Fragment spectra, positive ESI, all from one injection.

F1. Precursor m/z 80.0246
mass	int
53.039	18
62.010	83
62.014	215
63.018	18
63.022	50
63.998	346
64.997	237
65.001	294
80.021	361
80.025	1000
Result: Mass differences fit H2O to 62.014. The ion is C2H7OS+. The selected precursor is its M+1 isotope peak. Retention 19.7 min.

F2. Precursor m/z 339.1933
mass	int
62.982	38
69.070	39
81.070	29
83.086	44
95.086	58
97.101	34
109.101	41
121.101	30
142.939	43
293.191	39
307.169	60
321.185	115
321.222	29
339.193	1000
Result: Mass differences fit CH4O to 307.169. Ion formula probably C20H28NaO3+. Estimated probability 0.87. Retention 19.6 min.

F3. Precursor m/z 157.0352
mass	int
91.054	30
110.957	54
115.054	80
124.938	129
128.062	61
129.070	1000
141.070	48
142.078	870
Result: Ion formula probably C4H13O2S2+. This ion alone may not settle the call. Retention 18.9 min.

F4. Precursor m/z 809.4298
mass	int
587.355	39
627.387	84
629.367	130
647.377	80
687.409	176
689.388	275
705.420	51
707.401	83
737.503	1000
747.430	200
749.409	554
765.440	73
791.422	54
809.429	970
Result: Mass differences fit C2H4O2 to 749.409, C6H12O6 to 629.367. Fragments: 765.440 C39H66NaO13+, 747.430 C39H64NaO12+, 689.388 C36H58NaO11+, 647.377 C34H56NaO10+, 629.367 C34H54NaO9+, 627.387 C35H56NaO8+. Ion formula probably C40H66NaO15+. Estimated probability 0.59. Retention 19.3 min.

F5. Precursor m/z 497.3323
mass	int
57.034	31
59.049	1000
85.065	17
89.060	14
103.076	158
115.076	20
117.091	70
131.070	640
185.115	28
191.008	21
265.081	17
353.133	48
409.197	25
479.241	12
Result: C24H49O10+; most likely C24H48O10 as [M+H]+. No structure assigned. Estimated probability 0.82. Retention 17.5 min.
Possible structures for C24H48O10 [M+H]+ (probability): CC(O)COC(C)COC(C)COC(C)COC(C)COC(C)COC(C)COC(C)C(=O)O (in silico) 18%; CC(O)COC(C)COC(C)COC(C)C(=O)OC(C)COC(C)COC(C)COC(C)CO 5%; CC(O)COC(C)COC(C)COC(C)COC(C)COC(C)COC(C)COCCC(=O)O 4%; other 73%

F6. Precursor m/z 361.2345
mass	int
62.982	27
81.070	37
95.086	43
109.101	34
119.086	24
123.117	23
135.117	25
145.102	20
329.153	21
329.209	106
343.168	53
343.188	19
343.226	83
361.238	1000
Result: Mass differences fit CH4O to 329.209. By mass alone: 145.102 C11H13+, 135.117 C10H15+, 123.117 C9H15+, 119.086 C9H11+, 109.101 C8H13+, 95.086 C7H11+, 81.070 C6H9+. Retention 19.4 min.

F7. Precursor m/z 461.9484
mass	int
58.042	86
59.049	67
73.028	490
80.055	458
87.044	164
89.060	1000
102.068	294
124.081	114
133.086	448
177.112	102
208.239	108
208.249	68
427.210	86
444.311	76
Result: By mass alone: 133.086 C6H13O3+, 89.060 C4H9O2+, 87.044 C4H7O2+, 73.028 C3H5O2+, 59.049 C3H7O+. Possible markers: 133.086 (polyethylene glycol unit), 89.060 (polyethylene glycol unit). Retention 15.0 min.

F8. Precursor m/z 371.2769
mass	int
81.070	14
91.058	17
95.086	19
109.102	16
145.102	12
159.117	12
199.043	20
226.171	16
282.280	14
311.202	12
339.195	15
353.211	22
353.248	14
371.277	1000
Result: By mass alone: 159.117 C12H15+, 145.102 C11H13+, 109.102 C8H13+, 95.086 C7H11+, 81.070 C6H9+. Retention 18.9 min.

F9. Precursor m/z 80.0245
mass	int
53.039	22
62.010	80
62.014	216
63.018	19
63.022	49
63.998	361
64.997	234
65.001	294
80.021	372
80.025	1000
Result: Mass differences fit H2O to 62.014. The ion is C2H7OS+. The selected precursor is its M+1 isotope peak. Retention 20.3 min.

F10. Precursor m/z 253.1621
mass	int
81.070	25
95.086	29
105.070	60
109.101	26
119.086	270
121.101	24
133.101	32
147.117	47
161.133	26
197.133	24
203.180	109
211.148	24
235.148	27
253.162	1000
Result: Ion formula probably C15H25OS+. A better scan would help confirm this. Estimated probability 0.82. Retention 18.5 min.

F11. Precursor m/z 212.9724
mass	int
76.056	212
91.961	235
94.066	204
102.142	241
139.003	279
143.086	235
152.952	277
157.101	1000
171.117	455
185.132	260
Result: Mass differences fit C2H4O2 to 152.952. Retention 21.2 min.

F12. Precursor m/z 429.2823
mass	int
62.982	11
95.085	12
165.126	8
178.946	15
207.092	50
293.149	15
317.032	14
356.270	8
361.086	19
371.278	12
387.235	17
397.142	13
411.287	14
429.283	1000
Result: Ion formula probably C21H42NaO7+. This ion alone may not settle the call. Retention 20.2 min.

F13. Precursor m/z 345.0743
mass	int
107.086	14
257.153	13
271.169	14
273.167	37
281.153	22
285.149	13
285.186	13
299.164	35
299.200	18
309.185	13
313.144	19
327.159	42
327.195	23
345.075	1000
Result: By mass alone: 107.086 C8H11+. Retention 16.0 min.

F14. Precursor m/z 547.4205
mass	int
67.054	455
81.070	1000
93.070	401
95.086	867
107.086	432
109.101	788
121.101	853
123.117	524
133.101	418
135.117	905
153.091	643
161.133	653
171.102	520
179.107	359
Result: By mass alone: 171.102 C9H15O3+, 161.133 C12H17+, 135.117 C10H15+, 123.117 C9H15+, 121.101 C9H13+, 109.101 C8H13+, 95.086 C7H11+, 81.070 C6H9+. Tentative formulas, best first: C30H59O8+ 0.84. If right, neutral C30H58O8, [M+H]+. Retention 18.7 min.

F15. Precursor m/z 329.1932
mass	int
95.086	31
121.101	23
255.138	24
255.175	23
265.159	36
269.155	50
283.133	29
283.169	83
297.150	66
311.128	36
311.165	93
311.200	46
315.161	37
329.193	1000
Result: By mass alone: 121.101 C9H13+, 95.086 C7H11+. Retention 16.7 min.

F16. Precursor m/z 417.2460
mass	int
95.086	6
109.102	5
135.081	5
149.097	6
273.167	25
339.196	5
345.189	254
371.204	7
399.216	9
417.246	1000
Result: Ion formula probably C19H38NaO8+. This ion alone may not settle the call. Estimated probability 0.73. Retention 16.3 min.

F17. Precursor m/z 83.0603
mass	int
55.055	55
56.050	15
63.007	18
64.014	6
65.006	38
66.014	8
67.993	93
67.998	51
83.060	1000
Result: Mass differences fit HCN to 56.050. C4H7N2+; most likely C4H6N2 as [M+H]+. No structure assigned. Retention 15.8 min.

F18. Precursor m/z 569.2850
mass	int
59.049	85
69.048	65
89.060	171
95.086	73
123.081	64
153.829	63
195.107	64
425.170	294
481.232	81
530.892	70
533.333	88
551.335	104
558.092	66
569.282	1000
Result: By mass alone: 123.081 C8H11O+, 95.086 C7H11+, 89.060 C4H9O2+, 59.049 C3H7O+. Possible markers: 89.060 (polyethylene glycol unit). Retention 19.3 min.

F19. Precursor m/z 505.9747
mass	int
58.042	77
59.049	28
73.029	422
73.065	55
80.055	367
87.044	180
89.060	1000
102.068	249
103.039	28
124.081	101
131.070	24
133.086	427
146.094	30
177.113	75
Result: By mass alone: 133.086 C6H13O3+, 89.060 C4H9O2+, 87.044 C4H7O2+, 73.065 C4H9O+, 73.029 C3H5O2+. Possible markers: 133.086 (polyethylene glycol unit), 89.060 (polyethylene glycol unit). Retention 15.1 min.

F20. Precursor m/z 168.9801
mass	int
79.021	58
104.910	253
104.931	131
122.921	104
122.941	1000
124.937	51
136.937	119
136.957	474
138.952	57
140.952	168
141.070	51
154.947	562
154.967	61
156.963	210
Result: Likely inorganic or metal-containing ion. Estimated probability 0.80. Retention 21.0 min.

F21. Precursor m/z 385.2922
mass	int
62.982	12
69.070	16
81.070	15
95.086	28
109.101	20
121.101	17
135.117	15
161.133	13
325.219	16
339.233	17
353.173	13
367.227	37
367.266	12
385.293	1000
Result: By mass alone: 161.133 C12H17+, 135.117 C10H15+, 121.101 C9H13+, 109.101 C8H13+, 95.086 C7H11+, 81.070 C6H9+, 69.070 C5H9+. Retention 19.1 min.

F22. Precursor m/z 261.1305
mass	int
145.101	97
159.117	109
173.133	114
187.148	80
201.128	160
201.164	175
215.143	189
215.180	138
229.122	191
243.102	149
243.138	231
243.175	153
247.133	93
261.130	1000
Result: By mass alone: 173.133 C13H17+, 159.117 C12H15+, 145.101 C11H13+. Retention 17.0 min.

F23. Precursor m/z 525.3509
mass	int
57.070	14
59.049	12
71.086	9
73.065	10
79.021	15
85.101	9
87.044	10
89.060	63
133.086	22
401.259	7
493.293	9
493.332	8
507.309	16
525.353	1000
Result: By mass alone: 133.086 C6H13O3+, 89.060 C4H9O2+, 87.044 C4H7O2+, 85.101 C6H13+, 73.065 C4H9O+, 71.086 C5H11+, 59.049 C3H7O+, 57.070 C4H9+. Possible markers: 133.086 (polyethylene glycol unit), 89.060 (polyethylene glycol unit). Tentative formulas, best first: C26H50N2NaO7+ 0.09. Retention 20.2 min.

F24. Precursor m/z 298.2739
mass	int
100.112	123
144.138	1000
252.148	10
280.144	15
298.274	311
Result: Tentatively Spiroxamine, CCCN(CC)CC1COC2(CCC(C(C)(C)C)CC2)O1 (C18H35NO2, [M+H]+). Estimated probability 0.66. Retention 16.6 min.
Possible structures for C18H35NO2 [M+H]+ (probability): Spiroxamine, CCCN(CC)CC1COC2(CCC(C(C)(C)C)CC2)O1 66%; other 34%

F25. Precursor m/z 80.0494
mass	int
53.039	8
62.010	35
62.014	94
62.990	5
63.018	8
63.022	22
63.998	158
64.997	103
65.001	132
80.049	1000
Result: Mass differences fit NH3 to 63.022. Ion formula probably C5H6N+. Retention 19.9 min.

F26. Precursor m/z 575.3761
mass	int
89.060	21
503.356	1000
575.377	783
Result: Ion formula probably C28H56NaO10+. This ion alone may not settle the call. Estimated probability 0.60. Retention 19.6 min.

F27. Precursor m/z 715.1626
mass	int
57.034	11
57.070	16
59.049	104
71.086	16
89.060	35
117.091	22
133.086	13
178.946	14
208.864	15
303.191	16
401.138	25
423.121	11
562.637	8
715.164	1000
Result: By mass alone: 133.086 C6H13O3+, 117.091 C6H13O2+, 89.060 C4H9O2+, 71.086 C5H11+, 59.049 C3H7O+, 57.070 C4H9+, 57.034 C3H5O+. Possible markers: 89.060 (polyethylene glycol unit). Tentative formulas, best first: C32H31N2O17+ 0.14. Retention 20.3 min.

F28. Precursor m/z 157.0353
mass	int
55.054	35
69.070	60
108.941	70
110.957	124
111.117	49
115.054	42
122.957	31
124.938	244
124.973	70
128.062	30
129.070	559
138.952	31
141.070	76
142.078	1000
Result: Unknown. Retention 18.5 min.

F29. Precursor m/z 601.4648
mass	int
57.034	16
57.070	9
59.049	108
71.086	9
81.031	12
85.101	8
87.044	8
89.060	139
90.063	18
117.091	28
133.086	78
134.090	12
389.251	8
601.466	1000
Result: By mass alone: 133.086 C6H13O3+, 117.091 C6H13O2+, 89.060 C4H9O2+, 87.044 C4H7O2+, 71.086 C5H11+, 59.049 C3H7O+, 57.070 C4H9+, 57.034 C3H5O+. Possible markers: 133.086 (polyethylene glycol unit), 89.060 (polyethylene glycol unit). Retention 20.6 min.

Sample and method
Mass spectrometer: Q Exactive HF
Study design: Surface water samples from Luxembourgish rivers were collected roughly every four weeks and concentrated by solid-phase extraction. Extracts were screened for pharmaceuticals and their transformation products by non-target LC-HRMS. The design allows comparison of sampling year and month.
Run details: setting: river, Luxembourg monitoring; method: LC-HRMS Q Exactive HF, positive mode; extract: solid-phase extraction (HLB disk), acetonitrile/water 10:90; material: river surface water
Study: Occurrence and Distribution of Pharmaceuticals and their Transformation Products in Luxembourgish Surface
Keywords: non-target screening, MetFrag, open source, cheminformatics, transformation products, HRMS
